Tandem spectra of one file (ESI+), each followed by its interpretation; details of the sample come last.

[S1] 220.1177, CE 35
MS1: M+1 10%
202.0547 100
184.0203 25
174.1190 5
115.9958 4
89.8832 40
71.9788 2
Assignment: Best ion formula, uncertain: C9H18NO5+. Some main peaks are unassigned, so the spectrum may be mixed. RT 31.0 min.

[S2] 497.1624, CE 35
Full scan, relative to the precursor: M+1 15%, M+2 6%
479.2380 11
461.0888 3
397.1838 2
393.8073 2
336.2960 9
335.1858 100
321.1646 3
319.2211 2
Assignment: Candidate ion formulas, none certain: C27H29O7S+ (score 0.62, explains 51%). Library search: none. RT 31.0 min.

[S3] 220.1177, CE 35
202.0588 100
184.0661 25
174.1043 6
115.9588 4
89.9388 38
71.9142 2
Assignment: Best ion formula, uncertain: C9H18NO5+. A better scan would help confirm this. Some main peaks are unassigned, so the spectrum may be mixed. RT 31.0 min.

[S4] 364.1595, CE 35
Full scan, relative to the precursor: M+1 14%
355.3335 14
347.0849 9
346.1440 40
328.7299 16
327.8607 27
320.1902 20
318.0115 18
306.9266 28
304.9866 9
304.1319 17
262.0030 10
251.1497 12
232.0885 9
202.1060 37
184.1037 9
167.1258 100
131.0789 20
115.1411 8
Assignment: Mass differences fit C6H10O5 to 202.1060. No formula scored well. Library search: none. RT 31.1 min.

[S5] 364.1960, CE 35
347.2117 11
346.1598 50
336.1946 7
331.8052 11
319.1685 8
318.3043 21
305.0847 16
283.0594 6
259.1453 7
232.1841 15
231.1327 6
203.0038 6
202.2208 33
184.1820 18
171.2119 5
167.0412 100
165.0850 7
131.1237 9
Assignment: Best ion formula, uncertain: C16H30NO8+. Another ion of the same compound would help confirm this. The spectrum may be mixed. RT 31.1 min.

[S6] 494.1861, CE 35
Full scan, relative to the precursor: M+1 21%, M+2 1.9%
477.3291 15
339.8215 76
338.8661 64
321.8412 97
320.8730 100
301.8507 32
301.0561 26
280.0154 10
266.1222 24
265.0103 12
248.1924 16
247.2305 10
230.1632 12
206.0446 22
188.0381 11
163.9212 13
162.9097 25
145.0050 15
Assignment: Composition C20H32NO13+; not identified further. A better scan would help confirm this. Some main peaks are unassigned, so the spectrum may be mixed. RT 31.1 min.

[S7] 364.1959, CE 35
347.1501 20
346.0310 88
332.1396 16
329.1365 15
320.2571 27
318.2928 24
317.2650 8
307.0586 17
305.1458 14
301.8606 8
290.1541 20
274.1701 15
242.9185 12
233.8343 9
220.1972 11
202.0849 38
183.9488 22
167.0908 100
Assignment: Best ion formula, uncertain: C16H30NO8+. Another ion of the same compound would help confirm this. Some main peaks are unassigned, so the spectrum may be mixed. The spectrum may be mixed. RT 31.1 min.

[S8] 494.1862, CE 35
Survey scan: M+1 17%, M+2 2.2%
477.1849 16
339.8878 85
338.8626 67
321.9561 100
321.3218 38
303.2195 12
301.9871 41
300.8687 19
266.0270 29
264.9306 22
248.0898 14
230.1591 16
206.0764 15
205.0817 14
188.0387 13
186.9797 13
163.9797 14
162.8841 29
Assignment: Composition C20H32NO13+; not identified further. A better scan would help confirm this. Some main peaks are unassigned, so the spectrum may be mixed. RT 31.2 min.

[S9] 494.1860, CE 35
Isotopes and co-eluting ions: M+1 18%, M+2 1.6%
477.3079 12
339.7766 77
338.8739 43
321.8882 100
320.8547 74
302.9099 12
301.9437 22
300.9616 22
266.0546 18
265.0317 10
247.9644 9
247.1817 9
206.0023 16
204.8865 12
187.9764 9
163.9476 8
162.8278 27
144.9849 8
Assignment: Composition C20H32NO13+; not identified further. A better scan would help confirm this. Some main peaks are unassigned, so the spectrum may be mixed. RT 31.2 min.

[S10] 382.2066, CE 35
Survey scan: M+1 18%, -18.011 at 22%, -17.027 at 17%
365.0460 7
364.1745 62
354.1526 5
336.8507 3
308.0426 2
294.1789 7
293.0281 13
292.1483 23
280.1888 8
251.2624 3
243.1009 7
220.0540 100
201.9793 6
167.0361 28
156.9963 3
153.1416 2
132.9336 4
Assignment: Composition C16H32NO9+; not identified further. A better scan would help confirm this. Some main peaks are unassigned, so the spectrum may be mixed. RT 31.3 min.

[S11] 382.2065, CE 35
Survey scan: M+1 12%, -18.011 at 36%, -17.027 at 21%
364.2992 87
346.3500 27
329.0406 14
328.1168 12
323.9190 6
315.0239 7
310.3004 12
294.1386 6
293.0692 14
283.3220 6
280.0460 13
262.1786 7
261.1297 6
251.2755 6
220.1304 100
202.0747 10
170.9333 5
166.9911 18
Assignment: Composition C16H32NO9+; not identified further. A better scan would help confirm this. Some main peaks are unassigned, so the spectrum may be mixed. RT 31.3 min.

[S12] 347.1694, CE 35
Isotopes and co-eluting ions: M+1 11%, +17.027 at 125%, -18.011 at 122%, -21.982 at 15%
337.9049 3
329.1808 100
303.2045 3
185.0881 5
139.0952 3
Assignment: Best ion formula, uncertain: C16H27O8+. Possibly formed in the source. Some main peaks are unassigned, so the spectrum may be mixed. RT 31.4 min.

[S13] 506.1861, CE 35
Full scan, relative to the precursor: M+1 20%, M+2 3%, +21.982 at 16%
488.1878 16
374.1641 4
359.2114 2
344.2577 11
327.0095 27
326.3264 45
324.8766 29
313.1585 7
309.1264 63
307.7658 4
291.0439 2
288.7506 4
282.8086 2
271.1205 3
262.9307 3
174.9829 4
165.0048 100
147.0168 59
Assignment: Composition C21H32NO13+; not identified further. A better scan would help confirm this. RT 31.4 min.

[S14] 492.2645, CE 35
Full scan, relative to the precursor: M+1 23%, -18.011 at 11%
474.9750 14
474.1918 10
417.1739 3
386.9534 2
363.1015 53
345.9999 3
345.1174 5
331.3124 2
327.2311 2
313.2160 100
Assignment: Candidate ion formulas, none certain: C32H34N3O2+ (score 0.47, explains 54%). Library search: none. RT 31.4 min.

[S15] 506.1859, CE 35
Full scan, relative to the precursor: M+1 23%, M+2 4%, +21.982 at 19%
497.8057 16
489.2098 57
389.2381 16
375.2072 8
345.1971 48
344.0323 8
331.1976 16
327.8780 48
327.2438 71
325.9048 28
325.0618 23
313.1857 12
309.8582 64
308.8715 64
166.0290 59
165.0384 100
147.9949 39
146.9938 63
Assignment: Composition C21H32NO13+; not identified further. A better scan would help confirm this. Some main peaks are unassigned, so the spectrum may be mixed. RT 31.4 min.

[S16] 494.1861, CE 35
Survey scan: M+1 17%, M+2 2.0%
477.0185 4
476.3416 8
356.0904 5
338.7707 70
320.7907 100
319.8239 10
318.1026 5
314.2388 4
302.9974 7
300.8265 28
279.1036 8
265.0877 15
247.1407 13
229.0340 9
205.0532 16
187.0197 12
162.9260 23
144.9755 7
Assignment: Composition C20H32NO13+; not identified further. A better scan would help confirm this. Some main peaks are unassigned, so the spectrum may be mixed. RT 31.4 min.

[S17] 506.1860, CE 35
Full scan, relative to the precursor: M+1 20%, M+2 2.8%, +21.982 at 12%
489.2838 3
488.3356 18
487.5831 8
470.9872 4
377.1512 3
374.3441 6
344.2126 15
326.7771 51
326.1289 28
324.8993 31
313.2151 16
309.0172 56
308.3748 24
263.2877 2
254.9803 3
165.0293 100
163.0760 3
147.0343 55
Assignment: Composition C21H32NO13+; not identified further. A better scan would help confirm this. Some main peaks are unassigned, so the spectrum may be mixed. RT 31.4 min.

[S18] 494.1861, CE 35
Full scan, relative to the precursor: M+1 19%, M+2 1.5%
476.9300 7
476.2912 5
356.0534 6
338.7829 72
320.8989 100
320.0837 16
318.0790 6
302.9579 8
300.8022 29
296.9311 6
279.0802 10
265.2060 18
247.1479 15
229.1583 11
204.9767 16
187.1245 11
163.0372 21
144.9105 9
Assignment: Composition C20H32NO13+; not identified further. A better scan would help confirm this. Some main peaks are unassigned, so the spectrum may be mixed. RT 31.5 min.

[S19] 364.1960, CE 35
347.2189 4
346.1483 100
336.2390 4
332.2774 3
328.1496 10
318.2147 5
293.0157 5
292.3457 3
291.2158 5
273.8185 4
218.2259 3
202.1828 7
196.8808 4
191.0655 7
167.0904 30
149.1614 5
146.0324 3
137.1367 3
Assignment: Best ion formula, uncertain: C16H30NO8+. Another ion of the same compound would help confirm this. Some main peaks are unassigned, so the spectrum may be mixed. The spectrum may be mixed. RT 31.5 min.

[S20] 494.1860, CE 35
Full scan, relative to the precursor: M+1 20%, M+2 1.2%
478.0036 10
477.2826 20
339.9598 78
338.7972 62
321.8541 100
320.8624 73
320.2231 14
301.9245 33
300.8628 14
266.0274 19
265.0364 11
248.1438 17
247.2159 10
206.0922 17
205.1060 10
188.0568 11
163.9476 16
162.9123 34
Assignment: Composition C20H32NO13+; not identified further. A better scan would help confirm this. Some main peaks are unassigned, so the spectrum may be mixed. RT 31.5 min.

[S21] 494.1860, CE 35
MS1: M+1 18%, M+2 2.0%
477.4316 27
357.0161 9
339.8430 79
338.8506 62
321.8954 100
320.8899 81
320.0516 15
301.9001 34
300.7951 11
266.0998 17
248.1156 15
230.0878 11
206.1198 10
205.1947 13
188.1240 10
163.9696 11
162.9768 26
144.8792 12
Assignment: Composition C20H32NO13+; not identified further. A better scan would help confirm this. Some main peaks are unassigned, so the spectrum may be mixed. RT 31.6 min.

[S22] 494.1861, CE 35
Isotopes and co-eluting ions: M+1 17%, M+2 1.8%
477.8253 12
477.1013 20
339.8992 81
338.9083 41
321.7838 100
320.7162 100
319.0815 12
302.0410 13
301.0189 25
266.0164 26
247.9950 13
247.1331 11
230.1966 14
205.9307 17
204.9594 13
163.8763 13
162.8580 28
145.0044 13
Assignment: Composition C20H32NO13+; not identified further. A better scan would help confirm this. Some main peaks are unassigned, so the spectrum may be mixed. RT 31.6 min.

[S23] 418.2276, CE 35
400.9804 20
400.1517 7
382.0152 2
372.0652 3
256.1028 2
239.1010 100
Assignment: Candidate ion formulas, none certain: C16H36NO11+ (score 0.10, explains 40%). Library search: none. RT 31.8 min.

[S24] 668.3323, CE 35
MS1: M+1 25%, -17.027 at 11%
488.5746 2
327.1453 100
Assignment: Candidate ion formulas, none certain: C39H46N3O7+ (score 0.09, explains 90%). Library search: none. RT 31.9 min.

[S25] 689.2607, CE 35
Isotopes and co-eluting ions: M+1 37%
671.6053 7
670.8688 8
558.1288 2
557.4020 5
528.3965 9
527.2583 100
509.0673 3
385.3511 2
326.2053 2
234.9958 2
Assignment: Candidate ion formulas, none certain: C26H45N2O19+ (score 0.30, explains 44%). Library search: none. RT 31.9 min.

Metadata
Listed for the study as a whole: Petroselinum crispum, blank sample
Instrument: LTQ-FT (Thermo Fisher Scientific)
Sample: cultivar: Paramount; tissue: shoot; treatment: greenhouse grown; organism: Petroselinum crispum
Study: LC-MS analysis of parsley
Repository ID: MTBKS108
